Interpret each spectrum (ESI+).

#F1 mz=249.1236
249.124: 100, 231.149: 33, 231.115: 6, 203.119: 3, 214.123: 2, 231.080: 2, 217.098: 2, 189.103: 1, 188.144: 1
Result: Composition C13H17N2O3+; not identified further. This scan alone may not settle the call. Retention time: 2.5 min.

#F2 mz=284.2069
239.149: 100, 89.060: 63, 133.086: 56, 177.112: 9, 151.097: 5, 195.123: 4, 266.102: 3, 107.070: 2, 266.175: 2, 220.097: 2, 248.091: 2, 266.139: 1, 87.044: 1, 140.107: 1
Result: Tentatively 3,6,9,12,15-Pentaoxaheptadecan-1-ol, CCOCCOCCOCCOCCOCCO (C12H26O6, [M+NH4]+). Retention time: 2.4 min.
Peak formulas, by exact mass: m/z 89.060 C4H9O2+ (C8H21NO4 lost) | m/z 133.086 C6H13O3+ (C6H17NO3 lost) | m/z 151.097 C6H15O4+ (C6H15NO2 lost) | m/z 195.123 C8H19O5+ (C4H11NO lost) | m/z 239.149 C10H23O6+ (C2H7N lost)
Ranked candidates for C12H26O6 [M+NH4]+: 3,6,9,12,15-Pentaoxaheptadecan-1-ol, CCOCCOCCOCCOCCOCCO 0.55 | not listed 0.45

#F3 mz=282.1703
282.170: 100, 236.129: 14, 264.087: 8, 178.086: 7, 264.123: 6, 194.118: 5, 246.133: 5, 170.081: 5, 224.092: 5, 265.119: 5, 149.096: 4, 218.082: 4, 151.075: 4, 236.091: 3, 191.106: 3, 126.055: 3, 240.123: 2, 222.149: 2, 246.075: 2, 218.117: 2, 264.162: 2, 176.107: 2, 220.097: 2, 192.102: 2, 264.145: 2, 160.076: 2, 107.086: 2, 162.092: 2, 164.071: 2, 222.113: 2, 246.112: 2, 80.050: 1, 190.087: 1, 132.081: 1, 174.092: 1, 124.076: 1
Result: Ion C15H24NO4+, likely [M+H]+ of C15H23NO4; structure open. Retention time: 2.0 min.
Peak formulas, by exact mass: m/z 80.050 C5H6N+ | m/z 107.086 C8H11+ (C7H13NO4 lost) | m/z 124.076 C7H10NO+ (C8H14O3 lost) | m/z 126.055 C6H8NO2+ (C9H16O2 lost) | m/z 132.081 C9H10N+ (C6H14O4 lost) | m/z 149.096 C10H13O+ (C5H11NO3 lost) | m/z 151.075 C9H11O2+ (C6H13NO2 lost) | m/z 162.092 C10H12NO+ (C5H12O3 lost) | m/z 164.071 C9H10NO2+ (C6H14O2 lost) | m/z 170.081 C8H12NO3+ (C7H12O lost) | m/z 176.107 C11H14NO+ (C4H10O3 lost) | m/z 178.086 C10H12NO2+ (C5H12O2 lost) | m/z 191.106 C12H15O2+ (C3H9NO2 lost) | m/z 192.102 C11H14NO2+ (C4H10O2 lost) | m/z 194.118 C11H16NO2+ (C4H8O2 lost) | m/z 218.117 C13H16NO2+ (C2H8O2 lost) | m/z 220.097 C12H14NO3+ (C3H10O lost) | m/z 222.113 C12H16NO3+ (C3H8O lost) | m/z 222.149 C13H20NO2+ (C2H4O2 lost) | m/z 224.092 C11H14NO4+ (C4H10 lost) | m/z 236.129 C13H18NO3+ (C2H6O lost) | m/z 240.123 C12H18NO4+ (C3H6 lost) | m/z 282.170 C15H24NO4+ (precursor)

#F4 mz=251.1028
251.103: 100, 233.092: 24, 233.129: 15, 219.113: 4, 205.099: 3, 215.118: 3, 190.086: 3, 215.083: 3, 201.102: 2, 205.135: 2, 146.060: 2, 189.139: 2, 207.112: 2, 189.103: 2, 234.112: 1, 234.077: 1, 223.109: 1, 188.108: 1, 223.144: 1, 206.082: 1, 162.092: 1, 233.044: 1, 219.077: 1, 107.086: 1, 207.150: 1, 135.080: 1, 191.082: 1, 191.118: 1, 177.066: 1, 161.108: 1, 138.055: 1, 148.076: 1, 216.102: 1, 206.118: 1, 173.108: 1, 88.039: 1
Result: Composition C12H15N2O4+; not identified further. Retention time: 2.1 min.

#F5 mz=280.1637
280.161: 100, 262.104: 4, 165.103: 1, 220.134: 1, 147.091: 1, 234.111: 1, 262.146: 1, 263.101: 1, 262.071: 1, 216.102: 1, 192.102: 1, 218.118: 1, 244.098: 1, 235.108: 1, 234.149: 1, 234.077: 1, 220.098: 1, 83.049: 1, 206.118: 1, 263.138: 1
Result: Losses from the precursor: NH3 to 263.138. Low-mass fragments fit 147.091 C9H11N2+, 83.049 C5H7O+. Retention time: 2.1 min.

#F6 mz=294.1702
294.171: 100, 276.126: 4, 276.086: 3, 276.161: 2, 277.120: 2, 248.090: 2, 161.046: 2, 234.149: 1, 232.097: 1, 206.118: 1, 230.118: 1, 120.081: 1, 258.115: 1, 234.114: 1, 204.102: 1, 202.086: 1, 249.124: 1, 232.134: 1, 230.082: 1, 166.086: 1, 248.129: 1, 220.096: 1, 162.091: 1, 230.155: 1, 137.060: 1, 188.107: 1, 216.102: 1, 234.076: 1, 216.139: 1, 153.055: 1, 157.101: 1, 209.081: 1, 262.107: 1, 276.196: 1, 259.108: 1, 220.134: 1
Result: Best ion formula, uncertain: C16H24NO4+. Retention time: 2.5 min.

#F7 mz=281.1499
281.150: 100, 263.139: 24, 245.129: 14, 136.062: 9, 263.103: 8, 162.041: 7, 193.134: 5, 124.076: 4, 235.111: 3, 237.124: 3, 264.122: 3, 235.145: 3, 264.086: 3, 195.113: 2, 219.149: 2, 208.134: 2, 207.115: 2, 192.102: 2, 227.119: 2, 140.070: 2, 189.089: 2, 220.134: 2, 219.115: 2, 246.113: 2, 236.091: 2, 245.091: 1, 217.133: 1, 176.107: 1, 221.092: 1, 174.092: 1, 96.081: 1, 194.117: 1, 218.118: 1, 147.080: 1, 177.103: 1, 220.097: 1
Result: Best ion formula, uncertain: C14H21N2O4+. Retention time: 2.5 min.
Peak formulas, by exact mass: m/z 96.081 C6H10N+ (C8H11NO4 lost) | m/z 124.076 C7H10NO+ (C7H11NO3 lost) | m/z 140.070 C7H10NO2+ (C7H11NO2 lost) | m/z 147.080 C10H11O+ (C4H10N2O3 lost) | m/z 174.092 C11H12NO+ (C3H9NO3 lost) | m/z 176.107 C11H14NO+ (C3H7NO3 lost) | m/z 177.103 C10H13N2O+ (C4H8O3 lost) | m/z 192.102 C11H14NO2+ (C3H7NO2 lost) | m/z 193.134 C11H17N2O+ (C3H4O3 lost) | m/z 194.117 C11H16NO2+ (C3H5NO2 lost) | m/z 195.113 C10H15N2O2+ (C4H6O2 lost) | m/z 208.134 C12H18NO2+ (C2H3NO2 lost) | m/z 217.133 C13H17N2O+ (CH2O2 + H2O lost) | m/z 218.118 C13H16NO2+ (CH5NO2 lost) | m/z 219.149 C13H19N2O+ (CH2O3 lost) | m/z 220.097 C12H14NO3+ (C2H7NO lost) | m/z 220.134 C13H18NO2+ (CH3NO2 lost) | m/z 221.092 C11H13N2O3+ (C3H8O lost) | m/z 227.119 C14H15N2O+ (3 H2O lost) | m/z 235.145 C13H19N2O2+ (CH2O2 lost) | m/z 236.091 C12H14NO4+ (C2H7N lost) | m/z 237.124 C12H17N2O3+ (C2H4O lost) | m/z 245.129 C14H17N2O2+ (2 H2O lost) | m/z 246.113 C14H16NO3+ (H2O + NH3 lost) | m/z 263.139 C14H19N2O3+ (H2O lost) | m/z 264.122 C14H18NO4+ (NH3 lost) | m/z 281.150 C14H21N2O4+ (precursor)

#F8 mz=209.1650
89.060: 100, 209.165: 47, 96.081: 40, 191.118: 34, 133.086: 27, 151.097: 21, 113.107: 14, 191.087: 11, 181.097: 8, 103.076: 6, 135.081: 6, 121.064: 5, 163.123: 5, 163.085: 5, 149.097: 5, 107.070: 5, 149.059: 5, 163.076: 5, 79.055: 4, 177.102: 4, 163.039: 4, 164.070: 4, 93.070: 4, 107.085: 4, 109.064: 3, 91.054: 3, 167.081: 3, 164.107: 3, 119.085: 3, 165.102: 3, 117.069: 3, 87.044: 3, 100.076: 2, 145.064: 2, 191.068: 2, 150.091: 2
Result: Best ion formula, uncertain: C12H21N2O+. This scan alone may not settle the call. Retention time: 2.5 min.

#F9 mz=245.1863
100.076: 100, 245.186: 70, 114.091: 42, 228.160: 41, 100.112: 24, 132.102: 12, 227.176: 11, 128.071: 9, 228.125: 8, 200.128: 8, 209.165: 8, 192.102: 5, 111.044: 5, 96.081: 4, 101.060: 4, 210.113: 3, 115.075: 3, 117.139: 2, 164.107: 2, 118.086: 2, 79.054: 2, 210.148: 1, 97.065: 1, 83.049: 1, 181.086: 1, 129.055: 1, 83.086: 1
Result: [M+H]+ of C12H24N2O3; a weak lead is N-(6-aminohexanoyl)-6-aminohexanoic acid, NCCCCCC(=O)NCCCCCC(=O)O or something close to it. Retention time: 2.3 min.
Peak formulas, by exact mass: m/z 100.076 C5H10NO+ (C7H15NO2 lost) | m/z 100.112 C6H14N+ (C6H11NO3 lost) | m/z 111.044 C6H7O2+ (C6H18N2O lost) | m/z 114.091 C6H12NO+ (C6H13NO2 lost) | m/z 128.071 C6H10NO2+ (C6H15NO lost) | m/z 132.102 C6H14NO2+ (C6H11NO lost) | m/z 200.128 C10H18NO3+ (C2H7N lost) | m/z 209.165 C12H21N2O+ (2 H2O lost) | m/z 227.176 C12H23N2O2+ (H2O lost) | m/z 228.160 C12H22NO3+ (NH3 lost) | m/z 245.186 C12H25N2O3+ (precursor)
Ranked candidates for C12H24N2O3 [M+H]+: N-(6-aminohexanoyl)-6-aminohexanoic acid, NCCCCCC(=O)NCCCCCC(=O)O 0.37 | not listed 0.63

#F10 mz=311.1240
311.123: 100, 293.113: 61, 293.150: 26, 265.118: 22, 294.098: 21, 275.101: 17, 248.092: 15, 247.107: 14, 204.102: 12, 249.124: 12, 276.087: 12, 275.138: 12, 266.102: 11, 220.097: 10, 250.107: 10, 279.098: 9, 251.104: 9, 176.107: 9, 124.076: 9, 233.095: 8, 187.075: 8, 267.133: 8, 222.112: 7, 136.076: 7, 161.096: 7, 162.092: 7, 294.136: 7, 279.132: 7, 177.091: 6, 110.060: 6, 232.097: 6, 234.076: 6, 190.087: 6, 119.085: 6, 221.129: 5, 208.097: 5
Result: Ion C14H19N2O6+, likely [M+H]+ of C14H18N2O6; structure open. Retention time: 2.3 min.
Peak formulas, by exact mass: m/z 110.060 C6H8NO+ | m/z 119.085 C9H11+ (C5H8N2O6 lost) | m/z 124.076 C7H10NO+ (C7H9NO5 lost) | m/z 136.076 C8H10NO+ (C6H9NO5 lost) | m/z 161.096 C11H13O+ (C3H6N2O5 lost) | m/z 162.092 C10H12NO+ (C4H7NO5 lost) | m/z 176.107 C11H14NO+ (C3H5NO5 lost) | m/z 177.091 C11H13O2+ (C3H6N2O4 lost) | m/z 187.075 C12H11O2+ (C2H8N2O4 lost) | m/z 190.087 C11H12NO2+ (C3H7NO4 lost) | m/z 204.102 C12H14NO2+ (C2H5NO4 lost) | m/z 208.097 C11H14NO3+ (C3H5NO3 lost) | m/z 220.097 C12H14NO3+ (C2H5NO3 lost) | m/z 221.129 C12H17N2O2+ (C2H2O4 lost) | m/z 222.112 C12H16NO3+ (C2H3NO3 lost) | m/z 232.097 C13H14NO3+ (CH5NO3 lost) | m/z 234.076 C12H12NO4+ (C2H7NO2 lost) | m/z 248.092 C13H14NO4+ (CH5NO2 lost) | m/z 249.124 C13H17N2O3+ (CH2O3 lost) | m/z 265.118 C13H17N2O4+ (CH2O2 lost) | m/z 266.102 C13H16NO5+ (CH3NO lost) | m/z 276.087 C14H14NO5+ (H2O + NH3 lost) | m/z 279.098 C13H15N2O5+ (CH4O lost) | m/z 293.113 C14H17N2O5+ (H2O lost) | m/z 294.098 C14H16NO6+ (NH3 lost) | m/z 311.123 C14H19N2O6+ (precursor)

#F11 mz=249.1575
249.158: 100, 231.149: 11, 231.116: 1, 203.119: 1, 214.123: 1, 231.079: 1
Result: Composition C12H22N2NaO2+; not identified further. Another ion of the same compound would help confirm this. Retention time: 2.5 min.

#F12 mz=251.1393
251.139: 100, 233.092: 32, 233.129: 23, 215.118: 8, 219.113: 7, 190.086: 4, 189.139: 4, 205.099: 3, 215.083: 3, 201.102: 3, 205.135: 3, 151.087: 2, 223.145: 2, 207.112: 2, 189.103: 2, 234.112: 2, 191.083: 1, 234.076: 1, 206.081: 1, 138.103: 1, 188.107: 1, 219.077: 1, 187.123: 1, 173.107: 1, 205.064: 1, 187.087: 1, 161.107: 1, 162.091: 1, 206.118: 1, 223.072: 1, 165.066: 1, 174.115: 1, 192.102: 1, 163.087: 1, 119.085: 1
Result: Composition C13H19N2O3+; not identified further. Retention time: 2.2 min.
Peak formulas, by exact mass: m/z 151.087 C8H11N2O+ (C5H8O2 lost) | m/z 189.103 C11H13N2O+ (C2H6O2 lost) | m/z 189.139 C12H17N2+ (CH2O3 lost) | m/z 190.086 C11H12NO2+ (C2H7NO lost) | m/z 201.102 C12H13N2O+ (CH6O2 lost) | m/z 205.135 C12H17N2O+ (CH2O2 lost) | m/z 207.112 C11H15N2O2+ (C2H4O lost) | m/z 215.118 C13H15N2O+ (2 H2O lost) | m/z 219.113 C12H15N2O2+ (CH4O lost) | m/z 223.145 C12H19N2O2+ (CO lost) | m/z 233.129 C13H17N2O2+ (H2O lost) | m/z 234.112 C13H16NO3+ (NH3 lost) | m/z 251.139 C13H19N2O3+ (precursor)

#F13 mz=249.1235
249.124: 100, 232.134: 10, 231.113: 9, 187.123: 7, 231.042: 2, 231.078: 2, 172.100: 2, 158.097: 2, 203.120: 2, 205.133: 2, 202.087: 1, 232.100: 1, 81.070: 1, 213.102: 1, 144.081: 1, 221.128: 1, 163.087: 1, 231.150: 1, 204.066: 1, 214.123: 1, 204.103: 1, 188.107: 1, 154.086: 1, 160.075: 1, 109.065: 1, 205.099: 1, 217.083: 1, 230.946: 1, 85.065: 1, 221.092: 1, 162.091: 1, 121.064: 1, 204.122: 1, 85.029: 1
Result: Ion C13H17N2O3+, likely [M+H]+ of C13H16N2O3; structure open. Retention time: 1.9 min.
Peak formulas, by exact mass: m/z 81.070 C6H9+ (C7H8N2O3 lost) | m/z 85.029 C4H5O2+ (C9H12N2O lost) | m/z 85.065 C5H9O+ (C8H8N2O2 lost) | m/z 109.065 C7H9O+ (C6H8N2O2 lost) | m/z 121.064 C8H9O+ (C5H8N2O2 lost) | m/z 144.081 C10H10N+ (C3H7NO3 lost) | m/z 154.086 C8H12NO2+ (C5H5NO lost) | m/z 158.097 C11H12N+ (C2H5NO3 lost) | m/z 160.075 C10H10NO+ (C3H7NO2 lost) | m/z 162.091 C10H12NO+ (C3H5NO2 lost) | m/z 163.087 C9H11N2O+ (C4H6O2 lost) | m/z 172.100 C11H12N2+• | m/z 187.123 C12H15N2+ (CH2O3 lost) | m/z 188.107 C12H14NO+ (CH3NO2 lost) | m/z 202.087 C12H12NO2+ (CH5NO lost) | m/z 204.066 C11H10NO3+ (C2H7N lost) | m/z 204.103 C12H14NO2+ (CH3NO lost) | m/z 205.133 C12H17N2O+ (CO2 lost) | m/z 213.102 C13H13N2O+ (2 H2O lost) | m/z 221.092 C11H13N2O3+ (C2H4 lost) | m/z 221.128 C12H17N2O2+ (CO lost) | m/z 231.113 C13H15N2O2+ (H2O lost) | m/z 249.124 C13H17N2O3+ (precursor)

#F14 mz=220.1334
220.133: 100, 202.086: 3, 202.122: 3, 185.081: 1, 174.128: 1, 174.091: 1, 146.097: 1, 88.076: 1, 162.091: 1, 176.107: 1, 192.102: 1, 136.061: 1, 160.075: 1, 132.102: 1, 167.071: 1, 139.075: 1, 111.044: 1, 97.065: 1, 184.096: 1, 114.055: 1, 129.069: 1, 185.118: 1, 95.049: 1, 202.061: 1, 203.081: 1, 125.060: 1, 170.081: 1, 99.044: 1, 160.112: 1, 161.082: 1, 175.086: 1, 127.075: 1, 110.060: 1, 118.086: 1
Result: Ion C13H18NO2+, likely [M+H]+ of C13H17NO2; structure open. Retention time: 2.2 min.
Peak formulas, by exact mass: m/z 88.076 C4H10NO+ (C9H8O lost) | m/z 95.049 C6H7O+ (C7H11NO lost) | m/z 97.065 C6H9O+ (C7H9NO lost) | m/z 99.044 C5H7O2+ (C8H11N lost) | m/z 110.060 C6H8NO+ (C7H10O lost) | m/z 111.044 C6H7O2+ (C7H11N lost) | m/z 114.055 C5H8NO2+ (C8H10 lost) | m/z 118.086 C5H12NO2+ (C8H6 lost) | m/z 125.060 C7H9O2+ (C6H9N lost) | m/z 127.075 C7H11O2+ (C6H7N lost) | m/z 129.069 C10H9+ (C3H9NO2 lost) | m/z 132.102 C6H14NO2+ (C7H4 lost) | m/z 139.075 C8H11O2+ (C5H7N lost) | m/z 146.097 C10H12N+ (C3H6O2 lost) | m/z 160.075 C10H10NO+ (C3H8O lost) | m/z 160.112 C11H14N+ (C2H4O2 lost) | m/z 162.091 C10H12NO+ (C3H6O lost) | m/z 174.091 C11H12NO+ (C2H6O lost) | m/z 174.128 C12H16N+ (CH2O2 lost) | m/z 176.107 C11H14NO+ (C2H4O lost) | m/z 192.102 C11H14NO2+ (C2H4 lost) | m/z 202.122 C13H16NO+ (H2O lost) | m/z 220.133 C13H18NO2+ (precursor)

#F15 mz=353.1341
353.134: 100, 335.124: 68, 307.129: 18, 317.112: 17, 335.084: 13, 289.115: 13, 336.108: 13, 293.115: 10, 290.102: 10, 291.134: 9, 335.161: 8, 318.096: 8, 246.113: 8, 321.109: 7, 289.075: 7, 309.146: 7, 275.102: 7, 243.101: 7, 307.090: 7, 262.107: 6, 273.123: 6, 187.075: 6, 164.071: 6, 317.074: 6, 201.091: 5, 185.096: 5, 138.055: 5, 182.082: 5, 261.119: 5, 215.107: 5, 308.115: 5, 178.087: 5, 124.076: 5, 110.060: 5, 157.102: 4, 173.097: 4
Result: Composition C16H21N2O7+; not identified further. This scan alone may not settle the call. Retention time: 2.2 min.
Peak formulas, by exact mass: m/z 110.060 C6H8NO+ | m/z 124.076 C7H10NO+ | m/z 138.055 C7H8NO2+ | m/z 157.102 C12H13+ (C4H8N2O7 lost) | m/z 164.071 C9H10NO2+ (C7H11NO5 lost) | m/z 173.097 C12H13O+ (C4H8N2O6 lost) | m/z 178.087 C10H12NO2+ (C6H9NO5 lost) | m/z 182.082 C9H12NO3+ (C7H9NO4 lost) | m/z 185.096 C13H13O+ (C3H8N2O6 lost) | m/z 187.075 C12H11O2+ (C4H10N2O5 lost) | m/z 201.091 C13H13O2+ (C3H8N2O5 lost) | m/z 215.107 C14H15O2+ (C2H6N2O5 lost) | m/z 243.101 C15H15O3+ (CH6N2O4 lost) | m/z 246.113 C14H16NO3+ (C2H5NO4 lost) | m/z 262.107 C14H16NO4+ (C2H5NO3 lost) | m/z 273.123 C15H17N2O3+ (CH4O4 lost) | m/z 289.115 C12H19NO7+• | m/z 290.102 C15H16NO5+ (CH5NO2 lost) | m/z 291.134 C15H19N2O4+ (CH2O3 lost) | m/z 307.129 C15H19N2O5+ (CH2O2 lost) | m/z 309.146 C15H21N2O5+ (CO2 lost) | m/z 321.109 C15H17N2O6+ (CH4O lost) | m/z 335.124 C16H19N2O6+ (H2O lost) | m/z 336.108 C16H18NO7+ (NH3 lost) | m/z 353.134 C16H21N2O7+ (precursor)

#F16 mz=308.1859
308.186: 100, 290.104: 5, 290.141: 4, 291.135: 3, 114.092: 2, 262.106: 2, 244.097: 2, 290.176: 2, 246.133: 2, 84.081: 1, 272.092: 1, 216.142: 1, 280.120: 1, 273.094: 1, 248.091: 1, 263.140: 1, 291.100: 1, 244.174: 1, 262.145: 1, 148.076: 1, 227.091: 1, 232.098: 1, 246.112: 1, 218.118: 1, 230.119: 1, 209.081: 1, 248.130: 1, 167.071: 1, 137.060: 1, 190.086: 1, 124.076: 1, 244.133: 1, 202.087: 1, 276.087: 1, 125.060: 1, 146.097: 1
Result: Best ion formula, uncertain: C17H26NO4+. This scan alone may not settle the call. Retention time: 2.6 min.

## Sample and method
Source given for the study: environmental samples
Mass spectrometer: Q Exactive
Preparation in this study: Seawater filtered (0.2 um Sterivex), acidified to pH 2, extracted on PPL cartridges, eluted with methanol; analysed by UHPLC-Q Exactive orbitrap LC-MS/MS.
Setting: dark incubation experiment
Material: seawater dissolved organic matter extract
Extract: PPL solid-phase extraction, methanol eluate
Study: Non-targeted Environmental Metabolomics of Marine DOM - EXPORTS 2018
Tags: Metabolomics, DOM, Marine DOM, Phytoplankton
